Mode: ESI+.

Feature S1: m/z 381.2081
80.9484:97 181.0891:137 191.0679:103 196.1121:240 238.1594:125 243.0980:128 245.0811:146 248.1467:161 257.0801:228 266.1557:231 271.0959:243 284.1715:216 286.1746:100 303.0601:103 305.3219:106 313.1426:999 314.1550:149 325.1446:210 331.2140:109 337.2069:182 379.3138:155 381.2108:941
Likely formula C24H28O4 ([M+H]+, ion C24H29O4+). This scan alone may not settle the call. tR 610 s.
Assigned peaks: 245.0811 C14H13O4+; 257.0801 C15H13O4+; 271.0959 C16H15O4+; 313.1426 C19H21O4+; 325.1446 C20H21O4+; 381.2108 C24H29O4+ (precursor)

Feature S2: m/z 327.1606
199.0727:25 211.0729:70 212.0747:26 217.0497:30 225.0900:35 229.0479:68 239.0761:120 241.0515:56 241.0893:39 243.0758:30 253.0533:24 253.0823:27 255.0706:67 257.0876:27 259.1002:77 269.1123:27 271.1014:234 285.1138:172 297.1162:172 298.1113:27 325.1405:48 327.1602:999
Tentative composition C20H23O4+. tR 612 s.

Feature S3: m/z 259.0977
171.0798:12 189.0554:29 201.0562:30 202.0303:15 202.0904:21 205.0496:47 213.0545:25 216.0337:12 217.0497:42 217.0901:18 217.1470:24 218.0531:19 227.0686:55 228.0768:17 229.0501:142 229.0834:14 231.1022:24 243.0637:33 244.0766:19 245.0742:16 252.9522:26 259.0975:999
The ion is C15H15O4+. This scan alone may not settle the call. tR 616 s.
Assigned peaks: 171.0798 C12H11O+; 189.0554 C11H9O3+; 201.0562 C12H9O3+; 205.0496 C11H9O4+; 213.0545 C13H9O3+; 217.0497 C12H9O4+; 229.0501 C13H9O4+; 231.1022 C14H15O3+; 259.0975 C15H15O4+ (precursor)
Candidates for C15H14O4 [M+H]+, with the chance of each: Ptaeroxylin, CC1=CCc2c(cc3oc(C)cc(=O)c3c2O)OC1, p=0.13; 5-hydroxy-2,2,8-trimethylpyrano[2,3-f]chromen-10-one, Cc1cc(=O)c2c3c(c(O)cc2o1)C=CC(C)(C)O3, p=0.03; other, p=0.84

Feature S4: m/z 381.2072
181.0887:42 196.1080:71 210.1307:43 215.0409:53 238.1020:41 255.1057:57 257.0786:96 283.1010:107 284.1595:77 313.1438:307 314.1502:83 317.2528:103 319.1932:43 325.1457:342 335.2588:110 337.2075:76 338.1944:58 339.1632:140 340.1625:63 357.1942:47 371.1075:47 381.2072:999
Tentatively Clausarin, C=CC(C)(C)c1cc2c(O)c3c(c(C(C)(C)C=C)c2oc1=O)OC(C)(C)C=C3 or a related isomer (C24H28O4, [M+H]+). tR 609 s.

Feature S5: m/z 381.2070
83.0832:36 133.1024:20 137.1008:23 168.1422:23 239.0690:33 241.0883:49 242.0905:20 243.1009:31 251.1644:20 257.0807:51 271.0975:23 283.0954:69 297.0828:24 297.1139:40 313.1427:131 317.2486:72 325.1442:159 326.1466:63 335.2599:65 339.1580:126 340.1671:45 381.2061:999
[M+H]+ of C24H28O4; best candidate, uncertain: Clausarin, C=CC(C)(C)c1cc2c(O)c3c(c(C(C)(C)C=C)c2oc1=O)OC(C)(C)C=C3. tR 608 s.
Assigned peaks: 133.1024 C10H13+; 241.0883 C15H13O3+; 243.1009 C15H15O3+; 251.1644 C15H23O3+; 257.0807 C15H13O4+; 271.0975 C16H15O4+; 283.0954 C17H15O4+; 297.1139 C18H17O4+; 313.1427 C19H21O4+; 325.1442 C20H21O4+; 339.1580 C21H23O4+; 381.2061 C24H29O4+ (precursor)
Candidates for C24H28O4 [M+H]+, with the chance of each: Clausarin, C=CC(C)(C)c1cc2c(O)c3c(c(C(C)(C)C=C)c2oc1=O)OC(C)(C)C=C3, p=0.52; CC(C)=CCc1cc2c(O)c3c(c(CC=C(C)C)c2oc1=O)OC(C)(C)C=C3, p=0.05; Kinocoumarin, C=CC(C)(C)C1=Cc2c(c(C(C)(C)C=C)c3oc(=O)ccc3c2O)OC1(C)C, p=0.04; C=CC(C)(C)c1cc2c3c(c4c(c2oc1=O)C(C)(C)C(C)O4)C=CC(C)(C)O3, p=0.04; other, p=0.35

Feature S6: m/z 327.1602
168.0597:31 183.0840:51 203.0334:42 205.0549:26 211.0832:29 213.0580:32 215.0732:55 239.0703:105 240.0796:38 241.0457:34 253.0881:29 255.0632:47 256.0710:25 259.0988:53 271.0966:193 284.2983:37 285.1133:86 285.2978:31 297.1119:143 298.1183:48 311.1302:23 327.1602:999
The ion is C20H23O4+. This scan alone may not settle the call. tR 613 s.
Assigned peaks: 203.0334 C11H7O4+; 239.0703 C15H11O3+; 253.0881 C16H13O3+; 259.0988 C15H15O4+; 271.0966 C16H15O4+; 285.1133 C17H17O4+; 297.1119 C18H17O4+; 311.1302 C19H19O4+; 327.1602 C20H23O4+ (precursor)
Candidates for C20H22O4 [M+H]+, with the chance of each: Dentatin, C=CC(C)(C)c1c2c(c(OC)c3ccc(=O)oc13)C=CC(C)(C)O2, p=0.28; C=CCc1cc(O)c(O)c(-c2cc(CC=C)cc(OC)c2OC)c1, p=0.07; other, p=0.65

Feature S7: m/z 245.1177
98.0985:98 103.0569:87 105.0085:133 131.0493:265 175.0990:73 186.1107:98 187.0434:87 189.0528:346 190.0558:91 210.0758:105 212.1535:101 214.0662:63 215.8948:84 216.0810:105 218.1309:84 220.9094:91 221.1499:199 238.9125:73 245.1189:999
The ion is C15H17O3+. tR 614 s.

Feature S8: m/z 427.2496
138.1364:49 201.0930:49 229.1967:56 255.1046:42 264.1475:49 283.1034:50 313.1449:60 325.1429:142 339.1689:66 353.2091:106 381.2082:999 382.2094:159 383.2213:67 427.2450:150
Likely formula C26H34O5 ([M+H]+, ion C26H35O5+). This scan alone may not settle the call. tR 616 s.
Assigned peaks: 201.0930 C13H13O2+; 229.1967 C17H25+; 255.1046 C16H15O3+; 313.1449 C19H21O4+; 325.1429 C20H21O4+; 381.2082 C24H29O4+; 383.2213 C24H31O4+; 427.2450 C26H35O5+ (precursor)

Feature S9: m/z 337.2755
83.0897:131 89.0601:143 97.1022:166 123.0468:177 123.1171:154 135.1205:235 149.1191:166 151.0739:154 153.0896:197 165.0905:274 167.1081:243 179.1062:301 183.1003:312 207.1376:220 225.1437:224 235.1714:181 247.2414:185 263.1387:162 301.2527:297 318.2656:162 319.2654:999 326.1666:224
Tentative composition C21H37O3+. tR 622 s.
Assigned peaks: 97.1022 C7H13+; 123.1171 C9H15+; 149.1191 C7H17O3+; 165.0905 C10H13O2+; 167.1081 C10H15O2+; 179.1062 C11H15O2+; 207.1376 C13H19O2+; 235.1714 C15H23O2+; 247.2414 C18H31+; 301.2527 C21H33O+; 319.2654 C21H35O2+
Candidates, with the chance of each: CCCCCC(C)(O)CCC1CCC(=O)C1CCCCCCC(=O)O as [M+H-H2O]+, p=0.07; 11-(3,4-dimethyl-5-butylfuran-2-yl)-undecanoic acid, CCCCc1oc(CCCCCCCCCCC(=O)O)c(C)c1C as [M+H]+, p=0.03; other, p=0.90

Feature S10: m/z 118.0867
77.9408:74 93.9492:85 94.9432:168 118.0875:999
The ion is C5H12NO2+. tR 607 s.

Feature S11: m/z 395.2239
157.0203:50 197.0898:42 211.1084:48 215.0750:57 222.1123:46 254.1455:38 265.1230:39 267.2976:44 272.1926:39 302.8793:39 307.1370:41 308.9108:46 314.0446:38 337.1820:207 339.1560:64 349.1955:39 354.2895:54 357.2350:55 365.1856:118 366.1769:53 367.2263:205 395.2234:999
Tentative composition C25H31O4+. This scan alone may not settle the call. tR 617 s.

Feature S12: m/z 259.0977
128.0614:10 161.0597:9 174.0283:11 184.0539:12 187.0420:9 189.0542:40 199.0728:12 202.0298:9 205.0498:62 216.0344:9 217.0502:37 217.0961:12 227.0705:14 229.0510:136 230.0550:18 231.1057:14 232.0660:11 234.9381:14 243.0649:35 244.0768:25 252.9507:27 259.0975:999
Tentative composition C15H15O4+. tR 619 s.
Assigned peaks: 161.0597 C10H9O2+; 189.0542 C11H9O3+; 205.0498 C11H9O4+; 217.0502 C12H9O4+; 227.0705 C14H11O3+; 229.0510 C13H9O4+; 243.0649 C14H11O4+; 259.0975 C15H15O4+ (precursor)

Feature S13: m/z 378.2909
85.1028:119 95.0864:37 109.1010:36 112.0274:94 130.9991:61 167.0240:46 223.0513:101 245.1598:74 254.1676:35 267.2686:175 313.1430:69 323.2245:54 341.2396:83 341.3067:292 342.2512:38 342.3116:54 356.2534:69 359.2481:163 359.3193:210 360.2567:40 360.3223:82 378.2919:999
Small ions: 95.0864 C7H11+, 85.1028 C6H13+. tR 623 s.

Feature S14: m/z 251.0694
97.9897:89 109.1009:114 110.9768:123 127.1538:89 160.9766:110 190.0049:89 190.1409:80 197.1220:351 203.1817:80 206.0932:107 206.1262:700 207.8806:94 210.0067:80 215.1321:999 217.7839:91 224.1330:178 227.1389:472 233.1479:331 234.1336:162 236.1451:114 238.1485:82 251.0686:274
Tentative composition C14H12NaO3+. Another ion of the same compound would help confirm this. Much of the strong signal is not assigned to this ion. tR 621 s.

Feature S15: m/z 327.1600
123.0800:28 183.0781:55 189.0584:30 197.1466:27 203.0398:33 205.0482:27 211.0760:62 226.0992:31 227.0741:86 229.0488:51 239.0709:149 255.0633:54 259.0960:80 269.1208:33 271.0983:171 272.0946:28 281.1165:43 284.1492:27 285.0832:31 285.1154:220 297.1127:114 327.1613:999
Likely formula C20H22O4 ([M+H]+, ion C20H23O4+). tR 611 s.
Assigned peaks: 123.0800 C8H11O+; 211.0760 C14H11O2+; 229.0488 C13H9O4+; 239.0709 C15H11O3+; 259.0960 C15H15O4+; 269.1208 C17H17O3+; 271.0983 C16H15O4+; 281.1165 C18H17O3+; 285.1154 C17H17O4+; 297.1127 C18H17O4+; 327.1613 C20H23O4+ (precursor)
Candidates for C20H22O4 [M+H]+, with the chance of each: C=CCc1cc(OC)c(O)c(-c2cc(CC=C)c(O)c(OC)c2)c1, p=0.19; Dentatin, C=CC(C)(C)c1c2c(c(OC)c3ccc(=O)oc13)C=CC(C)(C)O2, p=0.19; C=CCc1cc(O)c(O)c(-c2cc(CC=C)cc(OC)c2OC)c1, p=0.05; other, p=0.57

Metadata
Organism or sample type: Citrus sinensis
MS platform: maXis 4G
Preparation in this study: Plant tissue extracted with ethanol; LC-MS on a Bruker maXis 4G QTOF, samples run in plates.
Sample: genotype: rootstock: Swingle; strain: Hamlin; health: Survivor; material: Roots; hlb disease rating: 1
Dataset: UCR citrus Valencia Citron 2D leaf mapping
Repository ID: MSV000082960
